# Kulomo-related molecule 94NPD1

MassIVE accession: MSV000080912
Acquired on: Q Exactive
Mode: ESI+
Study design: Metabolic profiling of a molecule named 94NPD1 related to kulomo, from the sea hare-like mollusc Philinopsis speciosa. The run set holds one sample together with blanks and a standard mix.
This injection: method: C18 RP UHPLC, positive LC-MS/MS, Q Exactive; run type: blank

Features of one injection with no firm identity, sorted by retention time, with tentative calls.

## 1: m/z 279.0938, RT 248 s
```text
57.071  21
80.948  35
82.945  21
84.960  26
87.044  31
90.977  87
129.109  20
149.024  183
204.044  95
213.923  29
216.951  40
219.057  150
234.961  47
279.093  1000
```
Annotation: Tentative composition C18H16OP+.

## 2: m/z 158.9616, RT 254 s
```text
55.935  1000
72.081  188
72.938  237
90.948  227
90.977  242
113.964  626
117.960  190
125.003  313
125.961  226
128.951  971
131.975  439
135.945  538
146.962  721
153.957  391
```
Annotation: Likely inorganic or metal-containing ion.

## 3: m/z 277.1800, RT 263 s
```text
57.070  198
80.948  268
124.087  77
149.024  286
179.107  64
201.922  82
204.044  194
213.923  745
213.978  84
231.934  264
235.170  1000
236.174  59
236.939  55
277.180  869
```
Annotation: Neutral losses: C2H2O to 235.170. Small ions: 57.070 C4H9+.

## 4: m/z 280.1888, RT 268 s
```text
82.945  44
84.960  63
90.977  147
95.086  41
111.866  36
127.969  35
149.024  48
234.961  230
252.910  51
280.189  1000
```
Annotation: Likely inorganic or metal-containing ion. This scan alone may not settle the call.

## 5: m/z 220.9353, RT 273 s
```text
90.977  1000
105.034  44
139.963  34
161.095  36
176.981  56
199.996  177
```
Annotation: Likely inorganic or metal-containing ion.

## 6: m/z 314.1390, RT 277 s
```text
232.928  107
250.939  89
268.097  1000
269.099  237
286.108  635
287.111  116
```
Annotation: Likely Coumarin 314, CCOC(=O)c1cc2cc3c4c(c2oc1=O)CCCN4CCC3 (C18H19NO4, [M+H]+). Likely class: Coumarins and derivatives. This scan alone may not settle the call.
Peak formulas, by exact mass: 268.097 C16H14NO3+ loss of C2H6O | 286.108 C16H16NO4+ loss of C2H4
Ranked candidates for C18H19NO4 [M+H]+: Coumarin 314, CCOC(=O)c1cc2cc3c4c(c2oc1=O)CCCN4CCC3 (84%) | something else (16%)

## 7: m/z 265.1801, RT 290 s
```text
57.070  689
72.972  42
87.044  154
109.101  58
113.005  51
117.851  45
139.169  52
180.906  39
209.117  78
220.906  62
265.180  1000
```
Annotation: C16H25O3+; most likely C16H24O3 as [M+H]+. No structure assigned.
Peak formulas, by exact mass: 57.070 C4H9+ | 87.044 C4H7O2+ | 109.101 C8H13+ | 209.117 C12H17O3+ loss of C4H8 | 265.180 C16H25O3+ precursor
Ranked candidates for C16H24O3 [M+H]+: 2-(3,5-ditert-butyl-4-hydroxyphenyl)acetic acid, CC(C)(C)c1cc(CC(=O)O)cc(C(C)(C)C)c1O (17%) | Methyl 3,5-di-tert-butyl-4-hydroxybenzoate, COC(=O)c1cc(C(C)(C)C)c(O)c(C(C)(C)C)c1 (13%) | something else (70%)

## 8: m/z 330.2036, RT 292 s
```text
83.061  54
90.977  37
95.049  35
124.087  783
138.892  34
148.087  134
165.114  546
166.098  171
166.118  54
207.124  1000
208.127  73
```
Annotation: Tentative formulas, best first: C15H28N3O5+ (score 0.53, explains 81%). Top candidate: [M+H]+ of C15H27N3O5. Under C15H28N3O5+: assigned ions: 207.124 C9H19O5+, 166.098 C8H12N3O+, 148.087 C8H10N3+, 124.087 C6H10N3+, 83.061 C4H7N2+.

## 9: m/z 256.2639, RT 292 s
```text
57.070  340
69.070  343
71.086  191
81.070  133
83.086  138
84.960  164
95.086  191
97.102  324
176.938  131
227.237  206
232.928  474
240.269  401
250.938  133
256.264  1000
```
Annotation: C16H34NO+; most likely C16H33NO as [M+H]+. No structure assigned.
Peak formulas, by exact mass: 57.070 C4H9+ | 69.070 C5H9+ | 71.086 C5H11+ | 81.070 C6H9+ | 83.086 C6H11+ | 95.086 C7H11+ | 97.102 C7H13+ | 227.237 C15H31O+ loss of CH3N | 256.264 C16H34NO+ precursor

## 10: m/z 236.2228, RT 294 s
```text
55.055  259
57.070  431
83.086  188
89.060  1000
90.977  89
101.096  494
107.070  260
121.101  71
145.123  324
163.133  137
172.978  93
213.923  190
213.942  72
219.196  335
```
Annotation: Likely 1-[2-(2-butoxyethoxy)ethoxy]butane, CCCCOCCOCCOCCCC (C12H26O3, [M+NH4]+).
Peak formulas, by exact mass: 55.055 C4H7+ | 57.070 C4H9+ | 83.086 C6H11+ | 101.096 C6H13O+ | 107.070 C4H11O3+ | 121.101 C9H13+ | 163.133 C8H19O3+ loss of C4H11N | 219.196 C12H27O3+ loss of NH3
Ranked candidates for C12H26O3 [M+NH4]+: 1-[2-(2-butoxyethoxy)ethoxy]butane, CCCCOCCOCCOCCCC (75%) | something else (25%)

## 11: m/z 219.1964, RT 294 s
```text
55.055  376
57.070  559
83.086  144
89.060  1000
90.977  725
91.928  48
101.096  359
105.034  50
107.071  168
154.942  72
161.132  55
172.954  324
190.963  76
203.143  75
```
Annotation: Tentatively 1-[2-(2-butoxyethoxy)ethoxy]butane, CCCCOCCOCCOCCCC (C12H26O3, [M+H]+).
Peak formulas, by exact mass: 55.055 C4H7+ | 57.070 C4H9+ | 83.086 C6H11+ | 101.096 C6H13O+ | 107.071 C4H11O3+
Ranked candidates for C12H26O3 [M+H]+: 1-[2-(2-butoxyethoxy)ethoxy]butane, CCCCOCCOCCOCCCC (68%) | something else (32%)

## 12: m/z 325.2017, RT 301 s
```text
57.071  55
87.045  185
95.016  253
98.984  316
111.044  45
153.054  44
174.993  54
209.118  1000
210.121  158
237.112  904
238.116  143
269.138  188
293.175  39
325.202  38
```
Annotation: Tentative composition C18H29O5+. This spectrum alone may not be enough to confirm it.
Peak formulas, by exact mass: 57.071 C4H9+ | 87.045 C4H7O2+ | 111.044 C6H7O2+ | 153.054 C8H9O3+ | 209.118 C12H17O3+ | 237.112 C13H17O4+ loss of C5H12O | 269.138 C14H21O5+ loss of C4H8 | 325.202 C18H29O5+ precursor

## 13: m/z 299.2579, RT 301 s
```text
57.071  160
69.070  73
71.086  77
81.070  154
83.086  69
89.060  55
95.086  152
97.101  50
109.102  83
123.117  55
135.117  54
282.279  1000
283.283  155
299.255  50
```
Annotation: The ion is C18H35O3+. This scan alone may not settle the call. Some main peaks are unassigned, so the spectrum may be mixed.

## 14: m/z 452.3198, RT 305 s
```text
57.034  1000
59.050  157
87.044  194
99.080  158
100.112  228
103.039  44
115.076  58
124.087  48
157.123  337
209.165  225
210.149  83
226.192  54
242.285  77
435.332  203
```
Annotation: Small ions: 100.112 C6H14N+, 87.044 C4H7O2+, 59.050 C3H7O+, 57.034 C3H5O+.

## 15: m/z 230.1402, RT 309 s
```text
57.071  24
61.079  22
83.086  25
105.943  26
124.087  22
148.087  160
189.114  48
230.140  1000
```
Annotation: Tentative composition C12H16N5+. This spectrum alone may not be enough to confirm it.
Peak formulas, by exact mass: 57.071 C4H9+ | 83.086 C6H11+ | 124.087 C6H10N3+ | 148.087 C8H10N3+ loss of C4H6N2 | 189.114 C10H13N4+ loss of C2H3N | 230.140 C12H16N5+ precursor
